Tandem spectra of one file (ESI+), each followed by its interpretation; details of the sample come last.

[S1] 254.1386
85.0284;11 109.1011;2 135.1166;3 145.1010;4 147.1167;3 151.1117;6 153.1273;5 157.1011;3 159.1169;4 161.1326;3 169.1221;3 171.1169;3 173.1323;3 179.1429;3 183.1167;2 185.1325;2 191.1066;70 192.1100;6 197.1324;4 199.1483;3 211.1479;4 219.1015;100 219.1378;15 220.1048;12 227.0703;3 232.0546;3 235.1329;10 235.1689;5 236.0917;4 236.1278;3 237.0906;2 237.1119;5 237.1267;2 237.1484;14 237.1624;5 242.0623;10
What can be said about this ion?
Tentative composition C13H20NO4+. (p = 0.78). Collision energy 35.
Assigned peaks: 85.0284 C4H5O2+; 145.1010 C11H13+; 151.1117 C10H15O+; 153.1273 C10H17O+; 159.1169 C12H15+ (loss of CH5NO4); 191.1066 C12H15O2+ (loss of CH5NO2); 219.1015 C13H15O3+ (loss of H2O + NH3); 237.1119 C13H17O4+ (loss of NH3)

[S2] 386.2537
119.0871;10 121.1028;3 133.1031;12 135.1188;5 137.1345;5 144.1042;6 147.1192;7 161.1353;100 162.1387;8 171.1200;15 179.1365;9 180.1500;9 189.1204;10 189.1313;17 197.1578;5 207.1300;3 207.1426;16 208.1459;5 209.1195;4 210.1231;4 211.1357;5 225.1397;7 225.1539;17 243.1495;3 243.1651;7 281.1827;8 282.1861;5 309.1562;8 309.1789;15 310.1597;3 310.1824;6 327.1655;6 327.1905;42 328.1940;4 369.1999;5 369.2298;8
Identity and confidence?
Tentative composition C20H36NO6+. Much of the strong signal is not assigned to this ion. Collision energy 35.

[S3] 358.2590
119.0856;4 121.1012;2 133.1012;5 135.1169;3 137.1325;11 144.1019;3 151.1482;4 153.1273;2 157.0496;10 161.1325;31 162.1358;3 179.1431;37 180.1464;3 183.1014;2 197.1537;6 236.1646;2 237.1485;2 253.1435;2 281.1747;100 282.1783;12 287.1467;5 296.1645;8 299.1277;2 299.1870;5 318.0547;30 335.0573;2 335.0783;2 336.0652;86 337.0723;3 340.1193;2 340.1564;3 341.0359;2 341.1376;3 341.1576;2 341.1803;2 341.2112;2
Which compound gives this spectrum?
Tentative composition C19H36NO5+. (p = 0.54). Collision energy 35.
Assigned peaks: 119.0856 C9H11+; 133.1012 C10H13+; 137.1325 C10H17+; 151.1482 C11H19+; 157.0496 C7H9O4+; 161.1325 C12H17+; 179.1431 C12H19O+; 197.1537 C12H21O2+; 281.1747 C16H25O4+ (loss of C3H11NO); 299.1870 C16H27O5+ (loss of C3H9N)

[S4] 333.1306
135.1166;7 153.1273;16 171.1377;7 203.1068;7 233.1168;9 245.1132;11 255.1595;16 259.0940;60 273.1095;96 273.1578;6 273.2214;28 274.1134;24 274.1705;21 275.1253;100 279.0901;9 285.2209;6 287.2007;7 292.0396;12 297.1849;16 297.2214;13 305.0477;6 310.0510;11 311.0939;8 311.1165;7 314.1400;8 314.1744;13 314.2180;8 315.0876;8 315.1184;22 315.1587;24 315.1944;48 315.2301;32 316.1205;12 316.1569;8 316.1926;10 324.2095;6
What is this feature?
Tentative composition C16H22NaO6+. (p = 0.79). Collision energy 35.
Assigned peaks: 135.1166 C10H15+; 153.1273 C10H17O+; 171.1377 C10H19O2+; 203.1068 C13H15O2+; 245.1132 C13H18NaO3+ (loss of C3H4O3); 273.1095 C14H18NaO4+ (loss of C2H4O2); 315.1184 C16H20NaO5+ (loss of H2O)

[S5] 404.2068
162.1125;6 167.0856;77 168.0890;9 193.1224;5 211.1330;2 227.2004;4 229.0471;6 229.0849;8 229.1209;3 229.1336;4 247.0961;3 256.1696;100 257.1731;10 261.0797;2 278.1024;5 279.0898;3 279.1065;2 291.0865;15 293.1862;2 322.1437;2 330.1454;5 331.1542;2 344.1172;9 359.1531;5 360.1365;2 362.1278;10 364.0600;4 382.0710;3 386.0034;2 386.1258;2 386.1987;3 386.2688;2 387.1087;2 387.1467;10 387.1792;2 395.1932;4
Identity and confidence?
Tentative composition C22H30NO6+. (p = 0.90). Collision energy 35.
Assigned peaks: 162.1125 C7H16NO3+; 167.0856 C13H11+; 193.1224 C12H17O2+; 229.0849 C14H13O3+; 256.1696 C17H22NO+; 278.1024 C14H16NO5+; 291.0865 C15H15O6+

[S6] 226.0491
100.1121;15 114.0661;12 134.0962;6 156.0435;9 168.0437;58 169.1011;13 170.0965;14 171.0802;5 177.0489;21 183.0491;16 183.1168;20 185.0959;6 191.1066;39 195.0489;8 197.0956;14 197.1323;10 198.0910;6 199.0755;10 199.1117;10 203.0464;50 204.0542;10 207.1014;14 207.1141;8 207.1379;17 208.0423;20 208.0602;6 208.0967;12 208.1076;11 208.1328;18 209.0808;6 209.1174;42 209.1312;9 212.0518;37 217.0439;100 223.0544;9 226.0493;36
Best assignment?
Likely calcium adduct ion: CaC6H17NO3Cl+. (p = 0.50). Collision energy 35.

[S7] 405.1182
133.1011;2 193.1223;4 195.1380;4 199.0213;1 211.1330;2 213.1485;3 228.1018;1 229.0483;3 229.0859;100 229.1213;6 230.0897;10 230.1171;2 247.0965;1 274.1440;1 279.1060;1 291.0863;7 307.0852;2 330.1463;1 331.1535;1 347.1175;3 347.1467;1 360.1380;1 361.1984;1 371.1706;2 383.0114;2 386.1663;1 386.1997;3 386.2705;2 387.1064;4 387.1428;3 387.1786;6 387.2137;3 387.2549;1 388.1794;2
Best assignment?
Tentative composition C20H21O9+. (p = 0.85). Collision energy 35.
Assigned peaks: 193.1223 C12H17O2+; 229.0859 C14H13O3+; 229.1213 C15H17O2+; 291.0863 C15H15O6+; 387.1064 C20H19O8+ (loss of H2O)
Candidates for C20H20O9 [M+H]+, with the chance of each: Resveratrol-3-O-glucuronide, O=C(O)C1OC(Oc2cc(O)cc(C=Cc3ccc(O)cc3)c2)C(O)C(O)C1O, p=30%; Resveratrol 4'-O-glucuronide, O=C(O)C1OC(Oc2ccc(C=Cc3cc(O)cc(O)c3)cc2)C(O)C(O)C1O, p=9%; not listed, p=61%

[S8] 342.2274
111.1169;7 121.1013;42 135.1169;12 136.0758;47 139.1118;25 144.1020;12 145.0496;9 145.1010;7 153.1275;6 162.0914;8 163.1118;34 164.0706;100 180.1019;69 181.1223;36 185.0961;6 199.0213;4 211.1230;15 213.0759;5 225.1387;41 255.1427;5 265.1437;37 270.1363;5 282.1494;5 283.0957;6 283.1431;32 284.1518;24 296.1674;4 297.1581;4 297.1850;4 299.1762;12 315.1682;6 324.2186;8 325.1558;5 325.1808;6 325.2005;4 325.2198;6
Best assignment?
Tentative composition C18H32NO5+. (p = 0.86). Collision energy 35.
Assigned peaks: 111.1169 C8H15+; 121.1013 C9H13+; 135.1169 C10H15+; 136.0758 C8H10NO+; 139.1118 C9H15O+; 144.1020 C7H14NO2+; 145.0496 C6H9O4+; 145.1010 C11H13+; 153.1275 C10H17O+; 162.0914 C10H12NO+; 163.1118 C11H15O+; 164.0706 C9H10NO2+; 180.1019 C10H14NO2+; 181.1223 C11H17O2+; 185.0961 C13H13O+; 213.0759 C10H13O5+; 265.1437 C15H21O4+ (loss of C3H11NO); 270.1363 C13H20NO5+ (loss of C5H12); 284.1518 C14H22NO5+ (loss of C4H10); 324.2186 C18H30NO4+ (loss of H2O); 325.2005 C18H29O5+ (loss of NH3)

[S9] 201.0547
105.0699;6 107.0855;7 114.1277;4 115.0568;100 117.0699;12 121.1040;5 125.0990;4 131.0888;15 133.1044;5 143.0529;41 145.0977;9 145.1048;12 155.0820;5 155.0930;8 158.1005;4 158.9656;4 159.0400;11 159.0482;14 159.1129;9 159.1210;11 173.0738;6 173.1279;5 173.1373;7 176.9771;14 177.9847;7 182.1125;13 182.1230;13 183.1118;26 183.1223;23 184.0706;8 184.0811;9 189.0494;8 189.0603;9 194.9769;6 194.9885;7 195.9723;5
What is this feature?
Tentative composition C12H9O3+. This spectrum alone may not be enough to confirm it. Much of the strong signal is not assigned to this ion. Collision energy 35.

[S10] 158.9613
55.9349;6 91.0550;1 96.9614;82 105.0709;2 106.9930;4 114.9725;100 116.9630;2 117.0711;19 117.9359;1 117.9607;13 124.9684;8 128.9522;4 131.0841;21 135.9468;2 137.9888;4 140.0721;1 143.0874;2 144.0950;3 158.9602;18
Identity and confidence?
Reads as inorganic or metal-containing ion. (p = 0.80). Collision energy 35.

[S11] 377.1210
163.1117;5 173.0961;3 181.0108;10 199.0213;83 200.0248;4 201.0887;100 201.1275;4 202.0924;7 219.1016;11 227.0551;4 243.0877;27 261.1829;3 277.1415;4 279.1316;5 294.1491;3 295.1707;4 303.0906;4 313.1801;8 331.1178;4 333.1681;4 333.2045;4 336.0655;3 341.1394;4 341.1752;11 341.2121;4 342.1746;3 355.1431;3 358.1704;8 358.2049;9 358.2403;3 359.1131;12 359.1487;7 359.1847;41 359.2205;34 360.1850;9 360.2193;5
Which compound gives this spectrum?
Tentative composition C17H22NaO8+. (p = 0.80). Collision energy 35.
Assigned peaks: 163.1117 C11H15O+; 181.0108 C6H6NaO5+; 199.0213 C6H8NaO6+; 201.0887 C11H14NaO2+; 219.1016 C13H15O3+; 243.0877 C11H15O6+; 331.1178 C16H20NaO6+ (loss of CH2O2); 359.1131 C17H20NaO7+ (loss of H2O)

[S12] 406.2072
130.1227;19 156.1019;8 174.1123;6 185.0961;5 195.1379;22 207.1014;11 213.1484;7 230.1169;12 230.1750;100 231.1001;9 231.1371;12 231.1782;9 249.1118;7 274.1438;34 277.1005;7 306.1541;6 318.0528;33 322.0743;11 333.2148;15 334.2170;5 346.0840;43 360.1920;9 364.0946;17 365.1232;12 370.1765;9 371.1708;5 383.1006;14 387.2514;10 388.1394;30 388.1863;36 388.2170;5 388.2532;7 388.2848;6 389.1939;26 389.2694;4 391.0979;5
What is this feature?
Tentative composition C18H32NO9+. (p = 0.57). Collision energy 35.
Assigned peaks: 130.1227 C7H16NO+; 156.1019 C8H14NO2+; 174.1123 C8H16NO3+; 185.0961 C13H13O+; 195.1379 C12H19O2+; 207.1014 C12H15O3+; 213.1484 C12H21O3+; 230.1750 C12H24NO3+; 231.1371 C15H19O2+; 274.1438 C16H20NO3+; 306.1541 C13H24NO7+; 371.1708 C18H27O8+ (loss of H2O + NH3)

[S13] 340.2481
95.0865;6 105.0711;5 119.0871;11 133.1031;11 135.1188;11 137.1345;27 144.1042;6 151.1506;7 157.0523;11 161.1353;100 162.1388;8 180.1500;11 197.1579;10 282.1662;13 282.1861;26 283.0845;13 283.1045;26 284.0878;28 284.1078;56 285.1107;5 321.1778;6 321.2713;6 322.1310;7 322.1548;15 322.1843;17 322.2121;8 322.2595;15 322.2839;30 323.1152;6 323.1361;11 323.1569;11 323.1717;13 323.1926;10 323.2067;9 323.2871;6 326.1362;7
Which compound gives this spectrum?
Tentative composition C19H34NO4+. Much of the strong signal is not assigned to this ion. Collision energy 35.

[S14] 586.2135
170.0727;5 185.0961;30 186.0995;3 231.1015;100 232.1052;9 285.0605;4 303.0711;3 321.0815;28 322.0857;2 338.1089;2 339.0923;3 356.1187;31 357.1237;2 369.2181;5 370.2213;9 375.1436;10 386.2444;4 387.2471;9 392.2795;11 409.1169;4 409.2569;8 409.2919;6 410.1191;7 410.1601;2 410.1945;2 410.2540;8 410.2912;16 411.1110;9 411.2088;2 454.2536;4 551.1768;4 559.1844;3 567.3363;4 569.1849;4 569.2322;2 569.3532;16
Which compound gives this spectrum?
Tentative composition C26H36NO14+. (p = 0.82). Collision energy 35.
Assigned peaks: 185.0961 C13H13O+; 231.1015 C14H15O3+; 321.0815 C12H17O10+; 356.1187 C12H22NO11+; 370.2213 C19H32NO6+; 375.1436 C20H23O7+; 409.1169 C19H21O10+; 411.1110 C15H23O13+; 551.1768 C26H31O13+ (loss of H2O + NH3); 569.1849 C26H33O14+ (loss of NH3)

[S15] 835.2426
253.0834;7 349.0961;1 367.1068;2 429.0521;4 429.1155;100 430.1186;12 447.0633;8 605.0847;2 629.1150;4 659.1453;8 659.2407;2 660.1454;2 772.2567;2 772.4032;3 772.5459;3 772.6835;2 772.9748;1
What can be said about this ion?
Tentative composition C40H44NaO18+. (p = 0.83). Collision energy 35.

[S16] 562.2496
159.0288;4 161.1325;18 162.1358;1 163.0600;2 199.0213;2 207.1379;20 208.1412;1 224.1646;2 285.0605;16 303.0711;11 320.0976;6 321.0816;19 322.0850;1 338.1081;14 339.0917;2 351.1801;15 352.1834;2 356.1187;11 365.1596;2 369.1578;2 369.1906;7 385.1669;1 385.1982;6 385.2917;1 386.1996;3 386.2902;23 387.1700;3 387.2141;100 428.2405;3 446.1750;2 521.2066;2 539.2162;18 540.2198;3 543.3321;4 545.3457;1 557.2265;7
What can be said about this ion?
Tentative composition C25H40NO13+. (p = 0.54). Collision energy 35.
Assigned peaks: 161.1325 C12H17+; 207.1379 C13H19O2+; 285.0605 C12H13O8+; 303.0711 C12H15O9+; 320.0976 C12H18NO9+; 321.0816 C12H17O10+; 338.1081 C12H20NO10+; 351.1801 C19H27O6+; 356.1187 C12H22NO11+; 369.1906 C19H29O7+; 385.1982 C23H29O5+; 387.2141 C23H31O5+
